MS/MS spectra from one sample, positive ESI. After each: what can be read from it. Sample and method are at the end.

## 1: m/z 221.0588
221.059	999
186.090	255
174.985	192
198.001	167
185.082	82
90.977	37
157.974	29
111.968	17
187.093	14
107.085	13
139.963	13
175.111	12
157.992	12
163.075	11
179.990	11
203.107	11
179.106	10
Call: Ion formula probably C10H10ClN4+. The call may need more than this one scan. RT 3.1 min.

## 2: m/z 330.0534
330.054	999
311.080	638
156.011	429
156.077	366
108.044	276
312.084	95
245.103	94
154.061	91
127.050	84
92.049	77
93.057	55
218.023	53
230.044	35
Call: By mass alone: 127.050 C5H7N2O2+, 108.044 C6H6NO+, 92.049 C6H6N+. Formula: undetermined. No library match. RT 3.9 min.

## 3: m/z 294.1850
276.174	999	C20H22N+ (loss of H2O)
231.117	349	C18H15+ (loss of C2H9NO)
294.185	342	precursor
58.065	290	C3H8N+ dimethyliminium
216.093	165	C17H12+•
277.178	116
84.081	100	C5H10N+
191.085	89	C15H11+
205.101	79	C16H13+ (loss of C4H11NO)
Call: Likely E-10-Hydroxyamitriptyline, CN(C)CCC=C1c2ccccc2CC(O)c2ccccc21 (C20H23NO, [M+H]+). Likely class: Dibenzocycloheptenes. (p = 0.73). RT 3.5 min.
Structure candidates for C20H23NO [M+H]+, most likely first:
  E-10-Hydroxyamitriptyline, CN(C)CCC=C1c2ccccc2CC(O)c2ccccc21 0.73
  CN(C)CCCC1(O)c2ccccc2C=Cc2ccccc21 0.05
  other 0.22

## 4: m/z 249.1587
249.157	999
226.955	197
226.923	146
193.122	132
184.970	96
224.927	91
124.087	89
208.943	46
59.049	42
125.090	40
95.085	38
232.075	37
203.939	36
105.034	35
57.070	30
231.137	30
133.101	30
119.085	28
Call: By mass alone: 133.101 C10H13+, 119.085 C9H11+, 95.085 C7H11+, 59.049 C3H7O+, 57.070 C4H9+. Formula: undetermined. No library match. RT 3.4 min.

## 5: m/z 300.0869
300.086	999	precursor
282.075	115	C16H12NO4+ (loss of H2O)
283.079	15
Call: Ion formula probably C16H14NO5+. (p = 0.72). RT 4.6 min.

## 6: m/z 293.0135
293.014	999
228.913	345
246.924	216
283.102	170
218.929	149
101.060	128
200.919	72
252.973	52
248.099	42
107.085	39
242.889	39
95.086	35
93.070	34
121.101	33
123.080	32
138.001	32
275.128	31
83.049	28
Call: Ion formula C9H10N4NaO2S2+; adduct and structure open. This ion alone may not settle the call. RT 2.7 min.

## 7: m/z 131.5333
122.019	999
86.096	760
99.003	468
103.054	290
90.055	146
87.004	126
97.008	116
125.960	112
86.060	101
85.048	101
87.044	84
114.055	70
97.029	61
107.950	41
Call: Formula: undetermined. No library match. RT 3.9 min.

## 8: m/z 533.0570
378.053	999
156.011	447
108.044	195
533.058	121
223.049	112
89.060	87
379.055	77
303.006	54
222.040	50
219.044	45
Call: By mass alone: 108.044 C6H6NO+, 89.060 C4H9O2+. Formula: undetermined. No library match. RT 4.0 min.

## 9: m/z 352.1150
308.125	999	C17H19NNaO3+ (loss of CO2)
262.084	183	C15H13NNaO2+ (loss of C3H6O3)
288.927	145
280.095	98	C15H15NNaO3+ (loss of C3H4O2)
309.127	86
101.060	51	C5H9O2+
Call: Ion formula probably C18H19NNaO5+. This ion alone may not settle the call. (p = 0.81). RT 2.8 min.

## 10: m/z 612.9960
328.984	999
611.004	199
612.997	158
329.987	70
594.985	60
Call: Reads as inorganic or metal-containing ion. (p = 0.80). RT 3.0 min.

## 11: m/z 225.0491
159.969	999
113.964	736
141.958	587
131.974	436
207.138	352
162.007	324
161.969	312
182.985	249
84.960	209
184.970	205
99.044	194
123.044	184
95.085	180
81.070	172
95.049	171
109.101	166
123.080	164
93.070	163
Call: By mass alone: 123.044 C7H7O2+, 99.044 C5H7O2+, 95.049 C6H7O+. Formula: undetermined. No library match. RT 3.9 min.

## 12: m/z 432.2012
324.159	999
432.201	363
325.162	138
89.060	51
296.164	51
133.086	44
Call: Ranked ion formulas (unconfirmed): C23H30NO7+ (79% of fragment height). Assuming C23H30NO7+: peaks explained: 324.159 C20H22NO3+, 296.164 C19H22NO2+, 133.086 C6H13O3+, 89.060 C4H9O2+. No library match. RT 3.6 min.

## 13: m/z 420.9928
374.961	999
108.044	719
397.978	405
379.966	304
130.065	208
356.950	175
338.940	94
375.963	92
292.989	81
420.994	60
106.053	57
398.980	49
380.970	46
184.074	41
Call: By mass alone: 130.065 C9H8N+, 108.044 C6H6NO+. Commonly read as 130.065 (indole methylene), though other structures fit. Formula: undetermined. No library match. RT 3.0 min.

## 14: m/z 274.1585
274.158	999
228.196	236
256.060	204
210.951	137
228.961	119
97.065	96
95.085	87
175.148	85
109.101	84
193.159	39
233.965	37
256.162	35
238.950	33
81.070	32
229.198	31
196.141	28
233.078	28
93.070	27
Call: By mass alone: 109.101 C8H13+, 97.065 C6H9O+, 95.085 C7H11+, 93.070 C7H9+, 81.070 C6H9+. Formula: undetermined. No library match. RT 5.0 min.

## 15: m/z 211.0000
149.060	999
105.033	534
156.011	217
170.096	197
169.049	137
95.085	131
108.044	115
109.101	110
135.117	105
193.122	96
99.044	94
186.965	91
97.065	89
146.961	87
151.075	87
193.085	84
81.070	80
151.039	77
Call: By mass alone: 99.044 C5H7O2+. Formula: undetermined. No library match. RT 3.0 min.

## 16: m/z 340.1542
58.065	999	C3H8N+
102.091	474	C5H12NO+
156.011	326
271.031	270
340.154	205	precursor
186.069	148
168.059	133
239.070	131	C15H11O3+
322.142	95
116.027	82
108.044	69	C6H6NO+
179.086	42	C14H11+
305.069	41
Call: C20H22NO4+; most likely C20H21NO4 as [M+H]+. No structure assigned. (p = 0.87). RT 3.5 min.
Structure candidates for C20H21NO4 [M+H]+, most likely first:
  CN(C)CC(O)COc1ccc2c(=O)cc(-c3ccccc3)oc2c1 0.45
  other 0.55

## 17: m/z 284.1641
284.164	999	precursor
239.107	220	C16H15O2+ (loss of C2H7N)
89.060	166
133.086	112
58.065	102	C3H8N+
239.148	97
253.087	50
95.085	38	C7H11+
107.049	35	C7H7O+
69.070	32	C5H9+
57.070	30	C4H9+
211.113	29
71.085	28	C5H11+
265.144	25
197.096	24	C14H13O+ (loss of C4H9NO)
107.085	24	C8H11+
240.110	22
135.117	22	C10H15+
Call: C18H22NO2+; most likely C18H21NO2 as [M+H]+. No structure assigned. (p = 0.84). RT 2.7 min.

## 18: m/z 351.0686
351.069	999	precursor
205.084	422	C10H14NaO3+
309.000	276
173.095	81
101.060	72	C5H9O2+
310.001	42
308.122	33
294.014	29
206.086	25
286.934	24
71.086	21	C5H11+
295.007	21	C10H8NaO9+ (loss of C4H8)
127.856	20
246.190	20
163.921	19
86.879	19
Call: Ion formula probably C14H16NaO9+. Possibly formed in the source. (p = 0.59). RT 2.9 min.

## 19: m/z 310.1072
310.107	999	precursor
282.076	358	C16H12NO4+ (loss of C2H4)
238.086	236	C15H12NO2+ (loss of C3H4O2)
283.079	38
239.089	21
210.055	16	C13H8NO2+
Call: Ion formula probably C18H16NO4+. (p = 0.58). RT 2.8 min.

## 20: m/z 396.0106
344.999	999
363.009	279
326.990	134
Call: Ranked ion formulas (unconfirmed): C15H11FN3O5S2+ (84% of fragment height). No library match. RT 2.6 min.

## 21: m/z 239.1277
89.060	999	C4H9O2+
133.086	442	C6H13O3+
105.033	402	C7H5O+
216.011	335
198.000	275
163.075	205	C10H11O2+ (loss of C3H8O2)
95.049	166	C6H7O+
195.122	158
95.086	145	C7H11+
59.049	134	C3H7O+
239.126	123	precursor
81.070	118	C6H9+
131.974	115
221.117	110	C13H17O3+ (loss of H2O)
113.964	93
99.044	91	C5H7O2+
197.011	91
161.096	87	C11H13O+ (loss of C2H6O3)
Call: C13H19O4+; most likely C13H18O4 as [M+H]+. No structure assigned. (p = 0.79). RT 3.8 min.

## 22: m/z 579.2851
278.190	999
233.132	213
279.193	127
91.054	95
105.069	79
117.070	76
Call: By mass alone: 117.070 C9H9+, 105.069 C8H9+, 91.054 C7H7+. Formula: undetermined. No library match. RT 4.8 min.

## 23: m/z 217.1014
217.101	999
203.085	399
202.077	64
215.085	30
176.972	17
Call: Ranked ion formulas (unconfirmed): C17H13+ (71% of fragment height). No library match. RT 4.5 min.

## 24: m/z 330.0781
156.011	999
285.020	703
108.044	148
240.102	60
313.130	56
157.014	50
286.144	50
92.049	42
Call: Neutral losses: C2H7N to 285.020. By mass alone: 108.044 C6H6NO+. Formula: undetermined. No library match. RT 3.0 min.

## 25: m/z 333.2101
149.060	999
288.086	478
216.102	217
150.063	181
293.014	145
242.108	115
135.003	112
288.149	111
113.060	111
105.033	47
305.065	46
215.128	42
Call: Ion formula probably C16H30NO6+. What was isolated is the M+1 isotope of that ion. (p = 0.65). RT 2.9 min.

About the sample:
Acquired on: Q Exactive
Preparation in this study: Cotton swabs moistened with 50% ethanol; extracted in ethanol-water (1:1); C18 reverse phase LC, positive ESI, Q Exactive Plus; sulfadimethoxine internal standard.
Run type: standard
Method: C18 positive ESI Q Exactive Plus
Study: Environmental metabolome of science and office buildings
Keywords: built environment
